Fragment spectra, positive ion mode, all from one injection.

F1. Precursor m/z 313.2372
81.0677,4.92
95.0855,4.14 "C7H11+"
135.1190,4.92
137.0952,5.42 "C9H13O+"
141.1245,3.56
149.0623,3.70
151.1104,6.63 "C10H15O+"
161.1310,3.21
249.2174,3.78
277.2137,16.25 "C18H29O2+ (loss of 2 H2O)"
295.2253,100.00 "C18H31O3+ (loss of H2O)"
296.2284,15.82
297.2275,4.78
313.2364,14.76 "C18H33O4+ (precursor)"
Result: Ion C18H33O4+, likely [M+H]+ of C18H32O4; structure open. It comes off at 5.7 min.

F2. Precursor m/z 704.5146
89.0595,22.30 "C4H9O2+"
133.0843,28.12
177.1144,23.75 "C11H15NO+•"
265.1615,8.02
290.1768,5.54
335.2242,8.89 "C23H29NO+•"
357.3326,8.02
367.2862,5.69 "C25H37NO+•"
385.1710,7.73
387.2508,10.78 "C24H35O4+"
425.1656,5.25
605.4215,10.64 "C32H61O10+ (loss of C2H13NO3)"
687.4829,14.14 "C34H71O13+ (loss of NH3)"
704.5145,100.00 "C34H74NO13+ (precursor)"
Result: Best ion formula, uncertain: C34H74NO13+. It comes off at 6.0 min.

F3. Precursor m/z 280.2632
81.0694,21.23 "C6H9+"
83.0855,27.71 "C6H11+"
95.0860,30.30 "C7H11+"
97.0996,19.81
137.0946,16.86 "C9H13O+"
141.1295,22.29
147.1151,18.40
155.1416,19.46 "C10H19O+"
165.1601,15.56
245.2262,51.32 "C18H29+ (loss of H2O + NH3)"
253.2558,18.63
263.2364,77.73 "C18H31O+ (loss of NH3)"
264.2392,15.92
280.2636,100.00 "C18H34NO+ (precursor)"
Result: Tentatively the lipid FA 18:2 amide (C18H33NO, [M+H]+). It comes off at 5.7 min.

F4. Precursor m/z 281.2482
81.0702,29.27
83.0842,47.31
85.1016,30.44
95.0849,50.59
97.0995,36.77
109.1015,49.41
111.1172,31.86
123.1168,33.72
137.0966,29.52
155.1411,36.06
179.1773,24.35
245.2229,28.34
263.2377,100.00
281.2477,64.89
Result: Composition C18H33O2+; not identified further. It comes off at 5.7 min.

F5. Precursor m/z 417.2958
106.0498,60.21 "C3H8NO3+"
133.0629,9.14
145.0604,28.22 "C5H9N2O3+"
163.0732,12.07
237.2186,9.46
284.2552,10.11
301.0439,5.55
301.1066,5.71
312.2521,100.00 "C18H34NO3+"
313.2605,15.50
381.2764,12.56
399.2828,51.86 "C21H39N2O5+ (loss of H2O)"
415.2917,5.87
417.2898,17.94 "C21H41N2O6+ (precursor)"
Result: Ion C21H41N2O6+, likely [M+H]+ of C21H40N2O6; structure open. This scan alone may not settle the call. It comes off at 5.8 min.
Candidates for C21H40N2O6 [M+H]+, with the chance of each: 13% CCCCCCCCCCCCCC(O)CC(=O)NCC(=O)NC(CO)C(=O)O (in silico); 3% CC(C)CCCCCCCCCCC(O)CC(=O)NCC(=O)NC(CO)C(=O)O (in silico); 84% none of these

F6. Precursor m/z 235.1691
121.1037,1.95
123.0432,0.97 "C7H7O2+"
155.9771,1.28
165.0871,1.14
179.1066,11.55 "C11H15O2+ (loss of C4H8)"
180.1086,3.09
188.1481,0.70
213.0186,0.97
235.1691,100.00 "C15H23O2+ (precursor)"
Result: Ion C15H23O2+, likely [M+H]+ of C15H22O2; structure open. This scan alone may not settle the call. It comes off at 6.0 min.

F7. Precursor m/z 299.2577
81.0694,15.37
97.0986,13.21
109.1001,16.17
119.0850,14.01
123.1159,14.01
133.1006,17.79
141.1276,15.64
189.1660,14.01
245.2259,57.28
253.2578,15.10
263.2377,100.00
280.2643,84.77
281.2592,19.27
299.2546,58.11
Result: Mass differences fit 3 H2O to 245.2259. By mass alone: 141.1276 C9H17O+, 123.1159 C9H15+, 109.1001 C8H13+, 81.0694 C6H9+. Formula: undetermined. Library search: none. It comes off at 5.7 min.

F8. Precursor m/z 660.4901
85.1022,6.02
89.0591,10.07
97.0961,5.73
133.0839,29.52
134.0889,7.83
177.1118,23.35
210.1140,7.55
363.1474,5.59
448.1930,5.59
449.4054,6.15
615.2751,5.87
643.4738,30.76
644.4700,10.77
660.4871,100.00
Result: Best ion formula, uncertain: C32H70NO12+. This scan alone may not settle the call. It comes off at 6.0 min.

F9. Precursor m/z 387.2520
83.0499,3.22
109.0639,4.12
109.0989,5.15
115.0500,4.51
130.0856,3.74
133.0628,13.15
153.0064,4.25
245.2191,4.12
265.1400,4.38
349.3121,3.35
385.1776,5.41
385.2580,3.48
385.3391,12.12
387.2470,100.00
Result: Formula: undetermined. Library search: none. It comes off at 6.0 min.

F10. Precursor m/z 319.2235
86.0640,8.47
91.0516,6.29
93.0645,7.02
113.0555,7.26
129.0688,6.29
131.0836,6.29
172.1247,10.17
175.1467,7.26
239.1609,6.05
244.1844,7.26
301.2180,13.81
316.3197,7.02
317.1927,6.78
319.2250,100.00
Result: Best ion formula, uncertain: C18H32NaO3+. This scan alone may not settle the call. It comes off at 5.9 min.

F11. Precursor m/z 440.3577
79.0517,8.64
85.1001,12.41 "C6H13+"
89.0594,30.37 "C4H9O2+"
133.0859,36.30 "C6H13O3+"
177.1128,9.04
177.1628,27.27 "C13H21+"
203.1814,7.42
283.1754,76.12 "C12H27O7+"
285.1844,10.53
379.2073,13.77
423.3306,100.00 "C22H47O7+ (loss of NH3)"
424.3365,24.29
438.2554,8.77
440.3604,44.26 "C22H50NO7+ (precursor)"
Result: [M+NH4]+ of C22H46O7; a weak lead is CCCCCCCCCCOCCOCCOCCOCCOCCOCCO or something close to it. It comes off at 6.0 min.
Candidates for C22H46O7 [M+NH4]+, with the chance of each: 59% CCCCCCCCCCOCCOCCOCCOCCOCCOCCO; 5% CC(C)CCCCCCCOCCOCCOCCOCCOCCOCCO; 3% CCCCCC(CCC)COCCOCCOCCOCCOCCOCCO; 33% none of these

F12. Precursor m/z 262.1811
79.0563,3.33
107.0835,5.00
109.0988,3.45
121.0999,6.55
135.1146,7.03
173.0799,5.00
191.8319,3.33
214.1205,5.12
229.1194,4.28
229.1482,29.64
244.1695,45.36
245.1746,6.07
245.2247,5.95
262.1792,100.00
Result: Composition C16H24NO2+; not identified further. This scan alone may not settle the call. It comes off at 5.7 min.

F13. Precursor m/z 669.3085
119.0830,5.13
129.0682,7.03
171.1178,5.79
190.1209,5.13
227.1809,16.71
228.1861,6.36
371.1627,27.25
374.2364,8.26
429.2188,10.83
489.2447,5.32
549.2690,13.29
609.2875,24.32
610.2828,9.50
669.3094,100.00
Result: Best ion formula, uncertain: C31H50NaO14+. This scan alone may not settle the call. It comes off at 5.9 min.

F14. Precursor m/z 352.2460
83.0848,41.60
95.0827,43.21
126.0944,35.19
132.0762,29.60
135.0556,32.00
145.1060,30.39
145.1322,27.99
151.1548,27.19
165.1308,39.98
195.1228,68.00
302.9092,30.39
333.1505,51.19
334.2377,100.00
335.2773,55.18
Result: By mass alone: 83.0848 C6H11+. Formula: undetermined. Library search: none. It comes off at 5.9 min.

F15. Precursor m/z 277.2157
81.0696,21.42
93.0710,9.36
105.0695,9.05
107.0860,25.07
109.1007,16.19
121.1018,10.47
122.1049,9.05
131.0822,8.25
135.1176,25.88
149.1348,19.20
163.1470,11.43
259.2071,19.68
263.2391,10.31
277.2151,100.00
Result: Composition C18H29O2+; not identified further. It comes off at 5.7 min.

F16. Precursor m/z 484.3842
85.1019,12.24
89.0593,54.05 "C4H9O2+"
133.0850,51.86 "C6H13O3+"
141.1643,8.78
177.1106,16.86 "C8H17O4+"
221.1420,15.01
273.2462,23.44
283.1835,8.31
327.2002,69.73 "C14H31O8+"
328.1996,13.39
379.3085,5.66
467.3574,100.00 "C24H51O8+ (loss of NH3)"
468.3606,29.32
484.3848,72.41 "C24H54NO8+ (precursor)"
Result: [M+NH4]+ of C24H50O8; a weak lead is CCCCCCCCCCOCCOCCOCCOCCOCCOCCOCCO or something close to it. Likely class: Organooxygen compounds. It comes off at 6.0 min.
Candidates for C24H50O8 [M+NH4]+, with the chance of each: 57% CCCCCCCCCCOCCOCCOCCOCCOCCOCCOCCO; 6% CC(C)CCCCCCCOCCOCCOCCOCCOCCOCCOCCO; 37% none of these

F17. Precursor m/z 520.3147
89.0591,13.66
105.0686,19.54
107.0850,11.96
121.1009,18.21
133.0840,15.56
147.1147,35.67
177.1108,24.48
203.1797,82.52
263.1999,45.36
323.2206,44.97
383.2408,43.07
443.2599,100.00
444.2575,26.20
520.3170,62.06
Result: By mass alone: 121.1009 C9H13+, 107.0850 C8H11+, 105.0686 C8H9+, 89.0591 C4H9O2+. Formula: undetermined. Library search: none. It comes off at 5.9 min.

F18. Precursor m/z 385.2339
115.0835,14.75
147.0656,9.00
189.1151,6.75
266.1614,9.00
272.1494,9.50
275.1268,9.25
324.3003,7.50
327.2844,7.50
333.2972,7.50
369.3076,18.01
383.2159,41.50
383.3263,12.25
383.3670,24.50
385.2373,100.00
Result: Formula: undetermined. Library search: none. It comes off at 5.8 min.

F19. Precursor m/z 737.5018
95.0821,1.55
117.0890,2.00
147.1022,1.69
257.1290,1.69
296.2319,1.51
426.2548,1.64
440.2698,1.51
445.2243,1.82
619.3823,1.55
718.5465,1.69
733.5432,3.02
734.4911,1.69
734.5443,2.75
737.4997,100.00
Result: Composition C36H74NaO13+; not identified further. This ion alone may not settle the call. It comes off at 5.7 min.

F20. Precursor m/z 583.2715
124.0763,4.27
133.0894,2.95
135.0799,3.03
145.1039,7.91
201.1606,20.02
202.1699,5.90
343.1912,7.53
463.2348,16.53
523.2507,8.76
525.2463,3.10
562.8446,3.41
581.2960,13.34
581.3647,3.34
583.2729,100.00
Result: Best ion formula, uncertain: C27H44NaO12+. This scan alone may not settle the call. It comes off at 5.7 min.

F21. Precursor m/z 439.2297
98.9840,3.36
107.0849,2.40 "C8H11+"
121.0999,2.45 "C9H13+"
177.1676,3.07
259.1694,2.21
303.1969,2.64
319.1871,7.77
377.2336,5.23
379.2112,18.95 "C21H31O6+ (loss of H5NaO2)"
423.3322,2.93
437.1934,5.61
437.2488,5.28
437.2858,2.21
439.2302,100.00 "C21H36NaO8+ (precursor)"
Result: Best ion formula, uncertain: C21H36NaO8+. It comes off at 5.8 min.

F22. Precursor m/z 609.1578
119.0829,14.04
133.0865,21.06
163.0387,27.56 "C9H7O3+"
193.0507,25.32
207.0645,100.00 "C11H11O4+"
237.0742,57.37 "C12H13O5+"
357.1128,10.53 "C23H17O4+"
385.0853,19.80
399.1023,16.80 "C28H15O3+"
400.1103,10.28
429.1140,15.54 "C22H21O9+"
430.1171,11.78 "C29H18O4+•"
582.8279,10.53
591.1559,14.04
Result: Ion C31H29O13+, likely [M+H]+ of C31H28O13; structure open. This scan alone may not settle the call. It comes off at 5.8 min.

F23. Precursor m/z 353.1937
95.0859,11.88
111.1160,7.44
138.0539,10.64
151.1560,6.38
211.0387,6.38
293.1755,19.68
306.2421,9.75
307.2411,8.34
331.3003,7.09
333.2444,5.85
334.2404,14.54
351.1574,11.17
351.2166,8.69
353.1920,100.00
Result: By mass alone: 111.1160 C8H15+, 95.0859 C7H11+. Formula: undetermined. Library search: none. It comes off at 5.9 min.

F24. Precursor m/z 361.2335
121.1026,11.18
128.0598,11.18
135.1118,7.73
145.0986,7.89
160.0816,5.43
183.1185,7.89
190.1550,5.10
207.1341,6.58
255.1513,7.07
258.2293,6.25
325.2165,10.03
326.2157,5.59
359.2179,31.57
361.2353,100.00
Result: Best ion formula, uncertain: C20H34NaO4+. It comes off at 5.8 min.

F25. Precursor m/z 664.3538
147.0800,18.04 "C10H11O+"
171.1172,22.49 "C13H15+"
172.1196,16.56
185.1301,17.16
190.1193,15.09
227.1771,100.00 "C17H23+"
228.1813,25.44
237.1507,16.86 "C17H19N+•"
287.1969,21.90
347.2192,15.69 "C21H31O4+"
353.1955,19.82 "C19H29O6+"
587.3026,69.82 "C29H47O12+ (loss of C2H7NO2)"
588.3063,32.25
609.2957,21.59 "C27H47NO14+•"
Result: Best ion formula, uncertain: C31H54NO14+. This ion alone may not settle the call. It comes off at 5.9 min.

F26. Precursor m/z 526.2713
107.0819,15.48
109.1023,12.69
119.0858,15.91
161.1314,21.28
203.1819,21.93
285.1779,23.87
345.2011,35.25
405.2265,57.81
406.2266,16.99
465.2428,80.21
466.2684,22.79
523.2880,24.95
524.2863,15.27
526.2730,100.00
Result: By mass alone: 161.1314 C12H17+, 119.0858 C9H11+. Formula: undetermined. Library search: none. It comes off at 5.9 min.

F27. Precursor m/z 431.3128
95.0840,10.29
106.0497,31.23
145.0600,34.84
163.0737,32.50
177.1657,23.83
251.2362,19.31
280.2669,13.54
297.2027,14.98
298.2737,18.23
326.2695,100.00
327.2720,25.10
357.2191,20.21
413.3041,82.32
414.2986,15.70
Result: Composition C27H43O4+; not identified further. This scan alone may not settle the call. Much of the strong signal is not assigned to this ion. It comes off at 6.0 min.

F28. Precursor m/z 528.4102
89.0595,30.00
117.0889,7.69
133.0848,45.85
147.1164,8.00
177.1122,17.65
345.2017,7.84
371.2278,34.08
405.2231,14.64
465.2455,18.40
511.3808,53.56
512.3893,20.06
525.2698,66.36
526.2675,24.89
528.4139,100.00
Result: Mass differences fit NH3 to 511.3808. By mass alone: 147.1164 C11H15+, 89.0595 C4H9O2+. Commonly read as 89.0595 (polyethylene glycol unit), though other structures fit. Formula: undetermined. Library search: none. It comes off at 6.0 min.

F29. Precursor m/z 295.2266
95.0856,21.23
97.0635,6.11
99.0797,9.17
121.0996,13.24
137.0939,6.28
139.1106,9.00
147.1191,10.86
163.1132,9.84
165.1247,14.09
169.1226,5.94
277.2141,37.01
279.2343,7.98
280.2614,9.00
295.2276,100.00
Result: Composition C18H31O3+; not identified further. It comes off at 5.7 min.

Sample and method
Source: Homo sapiens
Instrument: maXis impact HD
Material: stool (fecal swab)
Method: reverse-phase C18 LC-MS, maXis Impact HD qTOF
Extract: 90% ethanol-water
Data set: American Gut Phase 1 - Metabolomics
Keywords: human, stool, fecal, metabolome
Repository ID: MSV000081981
